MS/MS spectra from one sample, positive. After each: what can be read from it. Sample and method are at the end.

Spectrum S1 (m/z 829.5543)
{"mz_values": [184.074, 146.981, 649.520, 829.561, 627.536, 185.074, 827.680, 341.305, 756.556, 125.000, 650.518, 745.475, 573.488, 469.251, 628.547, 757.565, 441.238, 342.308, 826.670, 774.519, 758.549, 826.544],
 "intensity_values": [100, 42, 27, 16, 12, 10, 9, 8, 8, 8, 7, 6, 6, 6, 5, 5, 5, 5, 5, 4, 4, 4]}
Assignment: Probably PC 40:9, C48H78NO8P, as [M+H]+. The selected precursor is its M+1 isotope peak. (p = 0.71). RT 710 s.

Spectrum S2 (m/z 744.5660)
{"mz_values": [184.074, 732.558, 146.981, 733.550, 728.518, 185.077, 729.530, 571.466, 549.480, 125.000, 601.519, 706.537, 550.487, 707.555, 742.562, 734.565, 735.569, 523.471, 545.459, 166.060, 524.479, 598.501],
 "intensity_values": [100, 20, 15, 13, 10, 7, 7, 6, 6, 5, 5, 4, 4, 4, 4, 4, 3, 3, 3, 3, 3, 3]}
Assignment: Ion formula probably C40H79N3O7P+. (p = 0.51). RT 991 s.

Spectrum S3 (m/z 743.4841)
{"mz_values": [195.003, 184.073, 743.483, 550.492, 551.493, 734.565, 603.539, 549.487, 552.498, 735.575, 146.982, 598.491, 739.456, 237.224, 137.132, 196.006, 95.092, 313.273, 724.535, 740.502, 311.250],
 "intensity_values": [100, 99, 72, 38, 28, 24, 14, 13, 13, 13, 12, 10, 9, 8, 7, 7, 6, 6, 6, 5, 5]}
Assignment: Ranked ion formulas (unconfirmed): C38H73NaO10P+ 0.08. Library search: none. RT 737 s.

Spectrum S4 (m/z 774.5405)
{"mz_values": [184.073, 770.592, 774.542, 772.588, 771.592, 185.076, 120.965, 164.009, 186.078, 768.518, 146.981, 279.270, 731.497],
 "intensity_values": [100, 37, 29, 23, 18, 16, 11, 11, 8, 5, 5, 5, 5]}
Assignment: Ion formula probably C43H78NNaO7P+. This spectrum alone may not be enough to confirm it. (p = 0.63). RT 642 s.
Assigned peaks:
- 774.542 C43H78NNaO7P+ precursor
- 731.497 C41H73NaO7P+

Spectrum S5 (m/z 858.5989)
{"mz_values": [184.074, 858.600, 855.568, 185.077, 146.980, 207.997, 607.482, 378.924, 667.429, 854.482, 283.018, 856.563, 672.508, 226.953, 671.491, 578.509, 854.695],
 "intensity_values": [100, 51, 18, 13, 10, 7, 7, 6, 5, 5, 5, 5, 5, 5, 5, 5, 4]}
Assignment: Probably PC 42:8, C50H84NO8P, as [M+H]+. A better scan would help confirm this. (p = 0.86). RT 855 s.
Assigned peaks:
- 858.600 C50H85NO8P+ precursor
- 672.508 C41H71NO4P+
- 667.429 C37H64O8P+
- 607.482 C37H68O4P+

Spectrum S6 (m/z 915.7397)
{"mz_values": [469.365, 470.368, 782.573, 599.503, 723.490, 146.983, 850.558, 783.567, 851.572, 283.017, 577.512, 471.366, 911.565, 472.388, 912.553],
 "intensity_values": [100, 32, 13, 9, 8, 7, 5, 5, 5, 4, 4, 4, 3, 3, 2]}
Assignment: Ion formula probably C58H100NaO6+. A better scan would help confirm this. (p = 0.75). RT 767 s.

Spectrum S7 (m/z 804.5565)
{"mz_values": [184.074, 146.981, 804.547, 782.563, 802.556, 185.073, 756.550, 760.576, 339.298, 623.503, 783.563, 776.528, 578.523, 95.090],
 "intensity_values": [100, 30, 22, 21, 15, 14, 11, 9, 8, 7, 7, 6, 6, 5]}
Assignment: Probably PC 38:7, C46H78NO8P, as [M+H]+. A better scan would help confirm this. (p = 0.89). RT 747 s.

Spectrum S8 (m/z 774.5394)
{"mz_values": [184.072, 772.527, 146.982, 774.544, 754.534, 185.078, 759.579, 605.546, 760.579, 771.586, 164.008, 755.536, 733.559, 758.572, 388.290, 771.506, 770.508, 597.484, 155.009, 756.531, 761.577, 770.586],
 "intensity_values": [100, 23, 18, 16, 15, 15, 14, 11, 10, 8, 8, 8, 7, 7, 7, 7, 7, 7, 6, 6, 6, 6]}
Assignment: Ion formula probably C45H77NO7P+. Likely class: Glycerophospholipids. A better scan would help confirm this. (p = 0.74). RT 990 s.
Assigned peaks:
- 774.544 C45H77NO7P+ precursor
- 756.531 C45H75NO6P+
- 605.546 C39H73O4+
- 155.009 C3H8O5P+

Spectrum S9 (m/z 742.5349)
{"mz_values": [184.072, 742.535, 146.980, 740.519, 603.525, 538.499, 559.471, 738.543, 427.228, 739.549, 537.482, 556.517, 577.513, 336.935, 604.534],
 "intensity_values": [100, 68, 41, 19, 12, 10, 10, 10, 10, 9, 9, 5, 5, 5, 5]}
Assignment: Ion formula probably C39H78NNaO8P+. Likely class: Glycerophospholipids. A better scan would help confirm this. (p = 0.74). RT 639 s.

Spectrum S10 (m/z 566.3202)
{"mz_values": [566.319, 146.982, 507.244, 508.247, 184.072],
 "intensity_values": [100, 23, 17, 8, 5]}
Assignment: C28H50NNaO7P+; most likely C28H50NO7P as [M+Na]+. No structure assigned. Likely class: Glycerophospholipids. (p = 0.95). RT 458 s.

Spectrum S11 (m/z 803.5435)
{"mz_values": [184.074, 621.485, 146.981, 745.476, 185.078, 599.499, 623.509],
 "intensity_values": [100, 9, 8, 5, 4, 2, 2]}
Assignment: Tentatively the lipid PC 38:8 (C46H76NO8P, [M+H]+). The selected precursor is its M+1 isotope peak. (p = 0.66). RT 923 s.

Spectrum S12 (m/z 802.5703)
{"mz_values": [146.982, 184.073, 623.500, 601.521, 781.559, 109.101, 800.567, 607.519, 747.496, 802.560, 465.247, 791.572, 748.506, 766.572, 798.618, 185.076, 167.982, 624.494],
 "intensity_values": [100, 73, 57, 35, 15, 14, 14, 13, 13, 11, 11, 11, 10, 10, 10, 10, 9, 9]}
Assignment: Ion formula probably C45H82NNaO7P+. RT 645 s.
Assigned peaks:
- 167.982 C4H4NNaO3P+
- 109.101 C8H13+

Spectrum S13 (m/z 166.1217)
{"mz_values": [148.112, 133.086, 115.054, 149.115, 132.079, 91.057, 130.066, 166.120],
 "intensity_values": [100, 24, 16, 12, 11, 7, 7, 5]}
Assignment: Losses from the precursor: H2O to 148.112. Ranked ion formulas (unconfirmed): C10H16NO+ 0.76. If right, neutral C10H15NO, [M+H]+. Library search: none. RT 105 s.

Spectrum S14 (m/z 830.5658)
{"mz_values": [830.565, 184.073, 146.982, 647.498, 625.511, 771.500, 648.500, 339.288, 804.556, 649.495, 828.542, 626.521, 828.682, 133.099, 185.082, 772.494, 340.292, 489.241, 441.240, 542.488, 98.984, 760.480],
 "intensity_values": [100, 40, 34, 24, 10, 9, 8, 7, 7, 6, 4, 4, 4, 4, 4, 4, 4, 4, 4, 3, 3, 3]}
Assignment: Ion formula probably C46H82NNaO8P+. Likely class: Glycerophospholipids. (p = 0.78). RT 960 s.
Assigned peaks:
- 830.565 C46H82NNaO8P+ precursor
- 626.521 C35H74NNaO4P+
- 489.241 C25H39NaO6P+

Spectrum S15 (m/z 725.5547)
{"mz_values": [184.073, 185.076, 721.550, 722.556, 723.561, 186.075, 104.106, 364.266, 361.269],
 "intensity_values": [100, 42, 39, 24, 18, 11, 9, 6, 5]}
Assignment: Tentatively the lipid SM 36:4;O2 (C41H77N2O6P, [M+H]+). RT 658 s.

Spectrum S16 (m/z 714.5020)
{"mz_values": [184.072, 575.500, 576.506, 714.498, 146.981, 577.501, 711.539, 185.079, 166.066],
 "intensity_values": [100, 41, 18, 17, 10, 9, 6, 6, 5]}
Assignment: Ion formula probably C37H74NNaO8P+. Likely class: Glycerophospholipids. This ion alone may not settle the call. (p = 0.87). RT 927 s.
Assigned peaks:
- 714.498 C37H74NNaO8P+ precursor
- 575.500 C35H68NaO4+

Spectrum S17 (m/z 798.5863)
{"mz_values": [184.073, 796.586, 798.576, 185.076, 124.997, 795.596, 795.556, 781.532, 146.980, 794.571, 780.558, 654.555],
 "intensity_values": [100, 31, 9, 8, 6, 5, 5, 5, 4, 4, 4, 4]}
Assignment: Ion formula probably C45H83NO8P+. RT 605 s.

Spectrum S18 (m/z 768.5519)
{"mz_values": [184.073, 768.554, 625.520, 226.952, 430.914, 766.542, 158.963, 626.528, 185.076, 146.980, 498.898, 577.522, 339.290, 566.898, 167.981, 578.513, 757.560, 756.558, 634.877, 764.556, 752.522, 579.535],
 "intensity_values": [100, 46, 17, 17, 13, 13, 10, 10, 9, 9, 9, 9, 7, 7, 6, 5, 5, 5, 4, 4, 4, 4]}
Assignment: Ion formula probably C43H79NO8P+. RT 853 s.
Assigned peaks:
- 768.554 C43H79NO8P+ precursor
- 752.522 C42H75NO8P+
- 626.528 C37H73NO4P+
- 578.513 C36H68NO4+
- 339.290 C21H39O3+

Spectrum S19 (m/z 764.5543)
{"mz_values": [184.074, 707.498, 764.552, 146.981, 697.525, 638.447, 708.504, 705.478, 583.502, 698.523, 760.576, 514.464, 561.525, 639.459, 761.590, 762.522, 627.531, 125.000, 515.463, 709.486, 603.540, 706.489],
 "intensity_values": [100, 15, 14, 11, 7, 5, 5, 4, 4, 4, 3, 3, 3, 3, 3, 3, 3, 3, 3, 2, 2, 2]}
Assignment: Ion formula probably C42H80NNaO7P+. (p = 0.64). RT 685 s.
Assigned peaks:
- 764.552 C42H80NNaO7P+ precursor
- 707.498 C39H73NaO7P+
- 705.478 C39H71NaO7P+
- 638.447 C34H66NNaO6P+

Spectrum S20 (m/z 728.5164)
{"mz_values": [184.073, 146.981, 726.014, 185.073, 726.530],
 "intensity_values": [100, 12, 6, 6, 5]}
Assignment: Ion formula probably C40H75NO8P+. A better scan would help confirm this. (p = 0.58). RT 667 s.

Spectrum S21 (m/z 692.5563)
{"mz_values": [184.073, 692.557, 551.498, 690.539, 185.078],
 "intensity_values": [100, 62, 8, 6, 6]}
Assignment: Probably PC O-30:0, C38H78NO7P, as [M+H]+. (p = 0.88). RT 661 s.

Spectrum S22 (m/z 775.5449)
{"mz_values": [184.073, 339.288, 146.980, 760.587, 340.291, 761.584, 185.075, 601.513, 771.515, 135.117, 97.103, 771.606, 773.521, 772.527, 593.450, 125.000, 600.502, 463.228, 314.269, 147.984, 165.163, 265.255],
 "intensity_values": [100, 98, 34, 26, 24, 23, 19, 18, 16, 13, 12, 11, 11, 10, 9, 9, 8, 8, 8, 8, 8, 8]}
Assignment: Formula: undetermined. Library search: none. RT 753 s.

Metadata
Organism: Homo sapiens
Acquired on: maXis
Run details: material: lung tissue; extract: ethyl acetate:methanol:water 2:2:1; clinical group: cystic fibrosis
Project: Cystic Fibrosis Human lung tissue
Accession: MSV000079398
